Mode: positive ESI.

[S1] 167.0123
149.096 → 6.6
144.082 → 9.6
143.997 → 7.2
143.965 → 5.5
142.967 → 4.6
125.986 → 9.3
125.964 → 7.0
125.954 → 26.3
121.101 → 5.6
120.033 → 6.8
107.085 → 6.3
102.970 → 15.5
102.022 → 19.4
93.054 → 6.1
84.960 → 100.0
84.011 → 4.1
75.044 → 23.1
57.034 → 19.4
Likely calcium adduct ion: CaC5H7N2O2+. Confidence 0.60. Elutes at 239 s.

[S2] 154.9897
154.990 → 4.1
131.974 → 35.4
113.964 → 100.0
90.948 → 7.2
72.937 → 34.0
Reads as inorganic or metal-containing ion. Confidence 0.80. Elutes at 242 s.

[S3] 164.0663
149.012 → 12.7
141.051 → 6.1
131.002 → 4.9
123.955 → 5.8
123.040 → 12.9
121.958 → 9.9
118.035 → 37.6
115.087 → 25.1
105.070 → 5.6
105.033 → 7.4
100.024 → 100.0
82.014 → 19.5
Fragments with one fitting formula: 105.070 C8H9+. No formula scored well. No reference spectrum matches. Elutes at 243 s.

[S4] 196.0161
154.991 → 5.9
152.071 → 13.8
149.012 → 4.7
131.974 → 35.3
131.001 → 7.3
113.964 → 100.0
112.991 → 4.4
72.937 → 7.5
Likely iron adduct ion: FeC6H10N3O+. Confidence 0.86. Elutes at 243 s.

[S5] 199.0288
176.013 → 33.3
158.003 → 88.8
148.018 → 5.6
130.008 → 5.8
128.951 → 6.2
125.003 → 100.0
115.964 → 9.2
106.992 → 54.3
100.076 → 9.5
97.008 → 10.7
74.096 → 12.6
No formula scored well. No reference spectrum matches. Elutes at 243 s.

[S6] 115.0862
115.087 → 100.0 <C5H11N2O+ precursor>
87.092 → 14.4 <C4H11N2+ (loss of CO)>
58.065 → 21.2 <C3H8N+ (loss of C2H3NO)>
56.050 → 2.7 <C3H6N+ (loss of C2H5NO)>
Tentatively 1,3-Dimethyl-2-imidazolidinone, CN1CCN(C)C1=O (C5H10N2O, [M+H]+). Confidence 0.68. Elutes at 243 s.
Ranked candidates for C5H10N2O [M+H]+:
1,3-Dimethyl-2-imidazolidinone, CN1CCN(C)C1=O: 68%
1-methylpiperazin-2-one, CN1CCNCC1=O: 7%
not listed: 25%

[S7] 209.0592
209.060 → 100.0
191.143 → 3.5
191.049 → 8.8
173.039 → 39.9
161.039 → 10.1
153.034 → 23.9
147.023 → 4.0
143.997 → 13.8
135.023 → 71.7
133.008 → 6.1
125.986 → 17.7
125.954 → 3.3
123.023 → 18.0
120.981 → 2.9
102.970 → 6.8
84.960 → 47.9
Tentative composition C14H9O2+. May be an in-source fragment. Confidence 0.88. Elutes at 244 s.

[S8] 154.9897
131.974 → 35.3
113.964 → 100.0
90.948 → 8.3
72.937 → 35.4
Reads as inorganic or metal-containing ion. Confidence 0.80. Elutes at 248 s.

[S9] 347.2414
293.210 → 26.9 <C18H29O3+ (loss of 3 H2O)>
275.201 → 74.4 <C18H27O2+ (loss of H8O4)>
173.133 → 22.1 <C13H17+>
159.117 → 11.3 <C12H15+>
155.107 → 11.7 <C9H15O2+>
147.116 → 19.5 <C11H15+>
133.101 → 20.5 <C10H13+>
127.075 → 24.8 <C7H11O2+>
125.096 → 60.1 <C8H13O+>
123.080 → 29.1 <C8H11O+>
121.101 → 28.7 <C9H13+>
119.086 → 21.0 <C9H11+>
111.080 → 13.0 <C7H11O+>
109.101 → 11.7 <C8H13+>
107.086 → 31.8 <C8H11+>
99.080 → 22.9 <C6H11O+>
95.086 → 30.3 <C7H11+>
93.070 → 20.6 <C7H9+>
83.085 → 11.8 <C6H11+>
81.070 → 35.8 <C6H9+>
69.070 → 19.6 <C5H9+>
60.045 → 100.0
Tentative composition C18H35O6+. Confidence 0.76. Elutes at 248 s.

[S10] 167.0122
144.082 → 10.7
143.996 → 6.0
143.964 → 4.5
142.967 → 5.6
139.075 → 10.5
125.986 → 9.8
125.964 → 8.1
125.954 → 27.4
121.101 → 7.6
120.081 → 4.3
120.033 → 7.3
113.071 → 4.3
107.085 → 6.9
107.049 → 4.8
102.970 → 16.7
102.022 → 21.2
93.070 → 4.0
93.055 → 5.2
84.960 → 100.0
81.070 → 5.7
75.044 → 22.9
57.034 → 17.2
Likely calcium adduct ion: CaC5H7N2O2+. Confidence 0.60. Elutes at 248 s.

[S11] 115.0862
115.087 → 100.0 <C5H11N2O+ precursor>
87.092 → 14.1 <C4H11N2+ (loss of CO)>
58.065 → 20.9 <C3H8N+ (loss of C2H3NO)>
56.050 → 2.9 <C3H6N+ (loss of C2H5NO)>
Tentatively 1,3-Dimethyl-2-imidazolidinone, CN1CCN(C)C1=O (C5H10N2O, [M+H]+). Confidence 0.68. Elutes at 249 s.
Ranked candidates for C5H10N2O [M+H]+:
1,3-Dimethyl-2-imidazolidinone, CN1CCN(C)C1=O: 68%
1-methylpiperazin-2-one, CN1CCNCC1=O: 7%
not listed: 25%

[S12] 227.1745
227.175 → 52.0 <C12H23N2O2+ precursor>
199.180 → 28.5 <C11H23N2O+ (loss of CO)>
182.154 → 24.6 <C11H20NO+ (loss of CH3NO)>
154.159 → 27.7 <C10H20N+ (loss of C2H3NO2)>
114.091 → 10.7 <C6H12NO+>
86.096 → 100.0 <C5H12N+>
Tentatively Cyclo(L-leucyl-leucyl), CC(C)CC1NC(=O)C(CC(C)C)NC1=O or a related isomer (C12H22N2O2, [M+H]+). Confidence 0.51. Elutes at 250 s.
Ranked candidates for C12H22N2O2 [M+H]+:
Cyclo(L-leucyl-leucyl), CC(C)CC1NC(=O)C(CC(C)C)NC1=O: 51%
Cyclo-(Leu-Ile), CCC(C)C1N=C(O)C(CC(C)C)N=C1O: 4%
not listed: 45%

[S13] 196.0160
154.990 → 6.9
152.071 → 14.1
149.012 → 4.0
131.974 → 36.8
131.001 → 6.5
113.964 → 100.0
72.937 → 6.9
Likely iron adduct ion: FeC6H10N3O+. Confidence 0.86. Elutes at 250 s.

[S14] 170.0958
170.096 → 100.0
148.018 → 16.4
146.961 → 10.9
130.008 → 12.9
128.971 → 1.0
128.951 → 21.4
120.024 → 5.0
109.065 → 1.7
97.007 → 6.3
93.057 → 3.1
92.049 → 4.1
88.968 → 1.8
Tentative composition C12H12N+. Elutes at 251 s.

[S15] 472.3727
472.374 → 100.0 <C25H50N3O5+ precursor>
454.418 → 0.7
454.362 → 10.6
413.337 → 2.0 <C23H45N2O4+ (loss of C2H5NO)>
404.974 → 0.5
349.741 → 0.6
347.159 → 0.7
342.262 → 8.4 <C19H36NO4+>
341.251 → 5.9
340.247 → 2.3 <C19H34NO4+>
324.253 → 3.7 <C19H34NO3+>
323.241 → 1.1
306.242 → 2.8
303.171 → 1.0
244.202 → 5.3 <C12H26N3O2+>
228.171 → 1.1 <C11H22N3O2+>
202.192 → 0.9 <C10H24N3O+>
185.165 → 11.7 <C10H21N2O+>
180.102 → 4.4 <C10H14NO2+>
126.127 → 0.7 <C8H16N+>
114.091 → 12.3 <C6H12NO+>
72.081 → 4.3 <C4H10N+>
Ion C25H50N3O5+, likely [M+H]+ of C25H49N3O5; structure open. A better scan would help confirm this. Confidence 0.70. Elutes at 252 s.

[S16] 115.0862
115.087 → 100.0 <C5H11N2O+ precursor>
87.092 → 14.8 <C4H11N2+ (loss of CO)>
58.065 → 21.8 <C3H8N+ (loss of C2H3NO)>
56.050 → 3.3 <C3H6N+ (loss of C2H5NO)>
Tentatively 1,3-Dimethyl-2-imidazolidinone, CN1CCN(C)C1=O (C5H10N2O, [M+H]+). Confidence 0.68. Elutes at 254 s.
Ranked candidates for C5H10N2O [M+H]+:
1,3-Dimethyl-2-imidazolidinone, CN1CCN(C)C1=O: 68%
1-methylpiperazin-2-one, CN1CCNCC1=O: 7%
not listed: 25%

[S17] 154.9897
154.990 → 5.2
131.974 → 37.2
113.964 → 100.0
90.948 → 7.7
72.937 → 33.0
Reads as inorganic or metal-containing ion. Confidence 0.80. Elutes at 254 s.

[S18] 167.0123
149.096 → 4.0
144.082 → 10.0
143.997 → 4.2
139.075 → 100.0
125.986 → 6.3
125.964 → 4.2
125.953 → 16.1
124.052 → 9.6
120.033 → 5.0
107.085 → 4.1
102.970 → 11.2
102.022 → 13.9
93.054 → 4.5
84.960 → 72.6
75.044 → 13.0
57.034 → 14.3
Reads as inorganic or metal-containing ion. A better scan would help confirm this. Confidence 0.78. Elutes at 254 s.

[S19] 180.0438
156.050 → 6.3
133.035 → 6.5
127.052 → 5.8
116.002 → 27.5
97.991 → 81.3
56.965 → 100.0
Likely calcium adduct ion: CaC6H10N3O+. Confidence 0.94. Elutes at 254 s.

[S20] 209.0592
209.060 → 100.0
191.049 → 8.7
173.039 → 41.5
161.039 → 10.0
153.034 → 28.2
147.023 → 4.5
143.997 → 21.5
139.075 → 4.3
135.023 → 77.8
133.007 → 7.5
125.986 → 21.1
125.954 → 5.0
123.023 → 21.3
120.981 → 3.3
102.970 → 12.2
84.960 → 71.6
Mass differences fit H2O to 191.049, 2 H2O to 173.039. No formula scored well. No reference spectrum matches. Elutes at 256 s.

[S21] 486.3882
486.387 → 100.0 <C26H52N3O5+ precursor>
469.358 → 4.1
468.376 → 22.4
384.319 → 2.0
296.221 → 3.0 <C17H30NO3+>
258.216 → 7.3
231.218 → 2.5
217.201 → 2.0
200.175 → 7.6 <C10H22N3O+>
199.180 → 17.2 <C11H23N2O+>
193.121 → 2.4
185.163 → 2.1
153.985 → 1.9
140.143 → 2.1 <C9H18N+>
114.091 → 12.2 <C6H12NO+>
86.096 → 2.9 <C5H12N+>
72.081 → 7.1 <C4H10N+>
Tentative composition C26H52N3O5+. Confidence 0.78. Elutes at 257 s.

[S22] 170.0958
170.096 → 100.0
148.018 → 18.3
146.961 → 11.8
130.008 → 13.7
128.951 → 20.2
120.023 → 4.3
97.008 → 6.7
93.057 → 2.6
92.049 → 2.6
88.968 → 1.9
Tentative composition C12H12N+. Elutes at 259 s.

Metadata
Sample origin: Elephas maximus
Mass spectrometer: Q Exactive
Method: LC-MS/MS, Q Exactive, DDA
Extract: 50% methanol
Material: feces
Data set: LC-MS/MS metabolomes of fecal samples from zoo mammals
Tags: Feces
